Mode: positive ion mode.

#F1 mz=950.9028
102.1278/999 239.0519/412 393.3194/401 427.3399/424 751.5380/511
Tentative composition C60H118NO6+. What was isolated is the M+2 isotope of that ion. Confidence 0.84. Observed at 21.4 min. Collision energy 30.

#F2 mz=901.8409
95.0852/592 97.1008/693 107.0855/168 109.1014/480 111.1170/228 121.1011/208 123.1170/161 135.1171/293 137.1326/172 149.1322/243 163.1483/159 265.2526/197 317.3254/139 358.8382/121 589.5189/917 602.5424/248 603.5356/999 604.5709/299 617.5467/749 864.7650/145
Tentative composition C58H110NO5+. Likely class: Glycerolipids. What was isolated is the M+1 isotope of that ion. Confidence 0.78. Observed at 21.4 min. Collision energy 30.

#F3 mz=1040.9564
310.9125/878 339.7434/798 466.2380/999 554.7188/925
Tentative composition C67H126NO6+. A better scan would help confirm this. Some main peaks are unassigned, so the spectrum may be mixed. Observed at 21.4 min. Collision energy 30.

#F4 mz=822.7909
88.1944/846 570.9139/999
Tentative composition C52H104NO5+. A better scan would help confirm this. Some main peaks are unassigned, so the spectrum may be mixed. Observed at 21.4 min. Collision energy 30.

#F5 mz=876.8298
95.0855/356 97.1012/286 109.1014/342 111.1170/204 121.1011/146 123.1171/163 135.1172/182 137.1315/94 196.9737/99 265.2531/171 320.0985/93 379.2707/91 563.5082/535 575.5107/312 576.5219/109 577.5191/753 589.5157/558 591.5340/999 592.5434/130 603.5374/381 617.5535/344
Tentative composition C56H108NO5+. The spectrum may be mixed. Observed at 21.4 min. Collision energy 30.

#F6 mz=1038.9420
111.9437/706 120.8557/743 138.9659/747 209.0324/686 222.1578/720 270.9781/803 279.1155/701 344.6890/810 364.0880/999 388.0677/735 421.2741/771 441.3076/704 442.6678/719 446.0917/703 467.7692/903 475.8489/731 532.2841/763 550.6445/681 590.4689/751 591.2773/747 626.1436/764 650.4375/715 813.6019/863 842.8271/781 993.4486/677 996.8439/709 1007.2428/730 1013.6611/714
Tentative composition C67H124NO6+. Some main peaks are unassigned, so the spectrum may be mixed. Observed at 21.4 min. Collision energy 30.

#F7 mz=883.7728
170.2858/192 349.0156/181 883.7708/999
The ion is C55H104NaO6+. Another ion of the same compound would help confirm this. Observed at 21.4 min. Collision energy 30.

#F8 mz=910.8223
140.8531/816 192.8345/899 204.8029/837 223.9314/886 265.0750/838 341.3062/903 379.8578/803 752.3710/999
Tentative composition C59H108NO5+. Observed at 21.4 min. Collision energy 30.

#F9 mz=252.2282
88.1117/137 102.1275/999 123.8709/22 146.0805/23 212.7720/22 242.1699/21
By mass alone: 102.1275 C6H16N+, 88.1117 C5H14N+. Observed at 21.4 min. Collision energy 30.

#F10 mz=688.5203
89.0596/999[C4H9O2+] 113.8617/266 127.0364/267 133.0862/903[C6H13O3+] 177.1120/274[C8H17O4+] 221.2472/236 348.8504/278 383.3135/275 428.0528/281
C34H74NO12+; most likely C34H70O12 as [M+NH4]+. No structure assigned. A better scan would help confirm this. Confidence 0.72. Observed at 21.4 min. Collision energy 30.
Structure candidates for C34H70O12 [M+NH4]+, most likely first: CCCCCCCCCCCCOCCOCCOCCOCCOCCOCCOCCOCCOCCOCCOCCO (0.28); CCCCCCCOCCOCCOCCOCCOCCOCCOCCOCCOCCOCCOCCOCCCCC (0.07); CCCCCCCCCOCCOCCOCCOCCOCCOCCOCCOCCOCCOCCOCCOCCC (0.03); other (0.62)

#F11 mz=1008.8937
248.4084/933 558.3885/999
Tentative composition C65H118NO6+. A better scan would help confirm this. Observed at 21.4 min. Collision energy 30.

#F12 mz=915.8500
97.1009/93[C7H13+] 107.0853/30 109.1010/114[C8H13+] 111.1165/46[C8H15+] 121.1009/92[C9H13+] 123.1166/58[C9H15+] 135.1166/93[C10H15+] 137.1323/30 149.1320/56[C11H17+] 151.1477/24 163.1485/31 177.1628/21 233.2259/24 251.2370/34 261.2577/35 279.2679/72[C19H35O+] 353.3048/40[C22H41O3+] 603.5345/999[C39H71O4+] 617.5514/41 631.5657/463[C41H75O4+]
Tentative composition C58H111N2O5+. Another ion of the same compound would help confirm this. Confidence 0.69. Observed at 21.4 min. Collision energy 30.

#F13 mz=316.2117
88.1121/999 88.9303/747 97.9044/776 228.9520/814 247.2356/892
Tentative composition C16H30NO5+. Some main peaks are unassigned, so the spectrum may be mixed. Observed at 21.4 min. Collision energy 30.

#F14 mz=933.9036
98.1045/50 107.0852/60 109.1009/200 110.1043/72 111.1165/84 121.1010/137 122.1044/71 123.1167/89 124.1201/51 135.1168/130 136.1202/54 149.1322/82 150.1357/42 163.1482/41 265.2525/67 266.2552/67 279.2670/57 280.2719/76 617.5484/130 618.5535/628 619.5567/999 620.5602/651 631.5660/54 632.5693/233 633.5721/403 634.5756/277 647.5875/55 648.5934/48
By mass alone: 149.1322 C11H17+, 135.1168 C10H15+, 123.1167 C9H15+, 121.1010 C9H13+, 111.1165 C8H15+, 109.1009 C8H13+, 107.0852 C8H11+. Observed at 21.4 min. Collision energy 30.

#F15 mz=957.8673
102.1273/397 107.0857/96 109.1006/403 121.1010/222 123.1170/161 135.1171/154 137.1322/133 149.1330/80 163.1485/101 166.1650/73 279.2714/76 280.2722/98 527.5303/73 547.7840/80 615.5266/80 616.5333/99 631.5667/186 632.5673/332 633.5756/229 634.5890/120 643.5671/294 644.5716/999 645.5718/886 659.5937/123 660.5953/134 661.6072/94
The ion is C61H114NO6+. Likely class: Glycerolipids. What was isolated is the M+1 isotope of that ion. Confidence 0.95. Observed at 21.4 min. Collision energy 30.

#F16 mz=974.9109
102.1276/999 105.0781/76 222.0767/94[C11H12NO4+] 307.8163/87 339.0284/90
Tentative composition C62H120NO6+. Likely class: Glycerolipids. Confidence 0.77. Observed at 21.4 min. Collision energy 30.

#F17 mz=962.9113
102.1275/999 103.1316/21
Tentative composition C61H120NO6+. Likely class: Glycerolipids. A better scan would help confirm this. Confidence 0.84. Observed at 21.4 min. Collision energy 30.

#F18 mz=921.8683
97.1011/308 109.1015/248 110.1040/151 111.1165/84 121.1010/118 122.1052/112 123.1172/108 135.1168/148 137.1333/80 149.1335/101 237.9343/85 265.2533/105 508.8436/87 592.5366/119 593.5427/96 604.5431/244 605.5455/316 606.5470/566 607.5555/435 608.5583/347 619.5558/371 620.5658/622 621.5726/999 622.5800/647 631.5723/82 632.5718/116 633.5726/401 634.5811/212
Tentative composition C58H114NO6+. What was isolated is the M+1 isotope of that ion. Observed at 21.4 min. Collision energy 30.

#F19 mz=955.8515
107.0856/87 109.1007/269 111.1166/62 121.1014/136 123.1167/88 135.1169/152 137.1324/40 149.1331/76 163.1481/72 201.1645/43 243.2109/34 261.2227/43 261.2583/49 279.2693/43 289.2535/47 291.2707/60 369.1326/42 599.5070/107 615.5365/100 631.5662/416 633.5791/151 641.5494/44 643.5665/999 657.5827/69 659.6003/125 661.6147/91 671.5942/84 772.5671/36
Tentative composition C61H112NO6+. Observed at 21.4 min. Collision energy 30.

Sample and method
Source: Caenorhabditis elegans
MS platform: Thermo Orbitrap ID-X Tribrid
Time: day 1 adult
Genotype: wild type
Material: whole worms (day 1 adults)
Method: positive mode lipidomics, C18
Medium: NGM plates with OP50, 51 mM NaCl
Sample: sample source: C.Elegans tissue
Study: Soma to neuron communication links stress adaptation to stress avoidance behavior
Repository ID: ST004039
